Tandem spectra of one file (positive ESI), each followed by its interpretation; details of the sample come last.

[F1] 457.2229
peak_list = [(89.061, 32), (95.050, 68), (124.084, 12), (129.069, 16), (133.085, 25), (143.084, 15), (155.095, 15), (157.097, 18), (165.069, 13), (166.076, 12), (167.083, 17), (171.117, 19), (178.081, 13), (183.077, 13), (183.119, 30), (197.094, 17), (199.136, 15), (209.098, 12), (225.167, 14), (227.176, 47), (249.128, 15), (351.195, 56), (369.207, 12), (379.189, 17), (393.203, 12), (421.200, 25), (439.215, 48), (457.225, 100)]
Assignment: Tentative composition C26H33O7+. Retention 3.0 min.

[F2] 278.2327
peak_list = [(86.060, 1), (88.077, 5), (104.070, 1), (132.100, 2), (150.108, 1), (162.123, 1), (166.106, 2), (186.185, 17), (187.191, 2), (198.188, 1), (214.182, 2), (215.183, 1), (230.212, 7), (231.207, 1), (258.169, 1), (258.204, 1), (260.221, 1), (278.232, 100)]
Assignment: The ion is C14H32NO4+. A better scan would help confirm this. Confidence 0.95. Retention 3.0 min.
Peaks:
  86.060 = C4H8NO+
  104.070 = C4H10NO2+
  186.185 = C11H24NO+
  214.182 = C12H24NO2+
  230.212 = C13H28NO2+
  260.221 = C14H30NO3+
  278.232 = C14H32NO4+ precursor
Chance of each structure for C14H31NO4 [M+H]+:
  3-[2,3-dihydroxypropyl(octyl)amino]propane-1,2-diol, CCCCCCCCN(CC(O)CO)CC(O)CO, p=18%
  CCCCCCCC[N+]([O-])(CCO)CCOCCO (in silico), p=12%
  other, p=70%

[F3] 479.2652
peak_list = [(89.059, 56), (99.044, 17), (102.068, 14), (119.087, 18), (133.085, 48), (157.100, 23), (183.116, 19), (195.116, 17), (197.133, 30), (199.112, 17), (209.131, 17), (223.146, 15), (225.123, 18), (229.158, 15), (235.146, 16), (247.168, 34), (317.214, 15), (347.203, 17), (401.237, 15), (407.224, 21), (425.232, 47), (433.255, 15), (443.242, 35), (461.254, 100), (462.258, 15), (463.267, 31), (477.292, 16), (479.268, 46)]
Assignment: Tentative composition C26H39O8+. Confidence 0.84. Retention 3.0 min.
Peaks:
  89.059 = C4H9O2+
  99.044 = C5H7O2+
  119.087 = C9H11+
  133.085 = C6H13O3+
  195.116 = C15H15+
  197.133 = C15H17+
  199.112 = C14H15O+
  229.158 = C16H21O+
  247.168 = C16H23O2+
  347.203 = C24H27O2+
  407.224 = C26H31O4+
  425.232 = C26H33O5+
  443.242 = C26H35O6+
  461.254 = C26H37O7+
  479.268 = C26H39O8+ precursor

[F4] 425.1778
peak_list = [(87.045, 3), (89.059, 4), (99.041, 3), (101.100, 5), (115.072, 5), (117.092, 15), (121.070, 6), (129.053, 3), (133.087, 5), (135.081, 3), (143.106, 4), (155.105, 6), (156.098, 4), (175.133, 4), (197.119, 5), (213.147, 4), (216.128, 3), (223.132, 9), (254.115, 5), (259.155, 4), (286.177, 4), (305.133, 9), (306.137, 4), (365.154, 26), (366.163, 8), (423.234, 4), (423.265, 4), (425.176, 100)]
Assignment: Low-mass fragments fit 135.081 C9H11O+, 117.092 C6H13O2+, 89.059 C4H9O2+, 87.045 C4H7O2+. Retention 3.1 min.

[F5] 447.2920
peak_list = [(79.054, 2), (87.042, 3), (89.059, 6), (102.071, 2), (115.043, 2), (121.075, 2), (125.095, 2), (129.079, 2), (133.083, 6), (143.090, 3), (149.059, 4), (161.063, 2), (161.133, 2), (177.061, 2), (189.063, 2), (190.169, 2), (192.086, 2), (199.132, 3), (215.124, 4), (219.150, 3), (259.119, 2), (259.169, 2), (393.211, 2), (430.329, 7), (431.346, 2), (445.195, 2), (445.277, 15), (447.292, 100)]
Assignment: Low-mass fragments fit 161.133 C12H17+, 89.059 C4H9O2+, 79.054 C6H7+. Retention 3.1 min.

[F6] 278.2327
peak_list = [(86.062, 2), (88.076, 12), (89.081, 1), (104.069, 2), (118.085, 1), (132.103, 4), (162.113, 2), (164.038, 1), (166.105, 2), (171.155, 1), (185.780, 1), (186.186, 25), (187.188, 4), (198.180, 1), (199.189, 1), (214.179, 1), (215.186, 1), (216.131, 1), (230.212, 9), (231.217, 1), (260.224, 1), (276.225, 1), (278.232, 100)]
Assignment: Likely formula C14H31NO4 ([M+H]+, ion C14H32NO4+). Confidence 0.73. Retention 3.0 min.
Peaks:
  88.076 = C4H10NO+
  132.103 = C6H14NO2+
  162.113 = C7H16NO3+
  186.186 = C11H24NO+
  214.179 = C12H24NO2+
  230.212 = C13H28NO2+
Chance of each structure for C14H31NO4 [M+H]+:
  3-[2,3-dihydroxypropyl(octyl)amino]propane-1,2-diol, CCCCCCCCN(CC(O)CO)CC(O)CO, p=22%
  CCCCCCCC[N+]([O-])(CCO)CCOCCO (in silico), p=14%
  other, p=64%

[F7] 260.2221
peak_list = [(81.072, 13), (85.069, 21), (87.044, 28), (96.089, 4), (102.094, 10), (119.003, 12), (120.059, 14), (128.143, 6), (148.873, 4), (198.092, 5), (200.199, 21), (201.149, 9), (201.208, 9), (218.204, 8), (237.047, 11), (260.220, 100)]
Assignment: Likely formula C14H29NO3 ([M+H]+, ion C14H30NO3+). Retention 3.1 min.

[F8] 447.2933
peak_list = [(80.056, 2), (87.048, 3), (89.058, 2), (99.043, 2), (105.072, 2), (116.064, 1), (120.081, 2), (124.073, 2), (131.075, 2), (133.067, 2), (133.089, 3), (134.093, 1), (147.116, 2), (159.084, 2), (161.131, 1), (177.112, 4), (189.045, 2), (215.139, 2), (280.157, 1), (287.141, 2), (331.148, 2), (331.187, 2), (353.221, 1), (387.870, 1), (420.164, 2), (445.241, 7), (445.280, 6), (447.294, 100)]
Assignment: Low-mass fragments fit 147.116 C11H15+, 120.081 C8H10N+. Retention 3.0 min.

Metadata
Species: Homo sapiens
Acquired on: maXis
Preparation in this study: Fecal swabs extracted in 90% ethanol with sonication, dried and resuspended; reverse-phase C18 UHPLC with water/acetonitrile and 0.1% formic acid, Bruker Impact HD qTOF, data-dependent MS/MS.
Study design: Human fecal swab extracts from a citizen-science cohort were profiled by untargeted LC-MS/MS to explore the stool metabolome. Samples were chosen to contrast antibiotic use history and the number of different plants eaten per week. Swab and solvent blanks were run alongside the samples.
Extract: 90% ethanol
Material: feces (swab extract)
Study: AMG 500 09202016
Keywords: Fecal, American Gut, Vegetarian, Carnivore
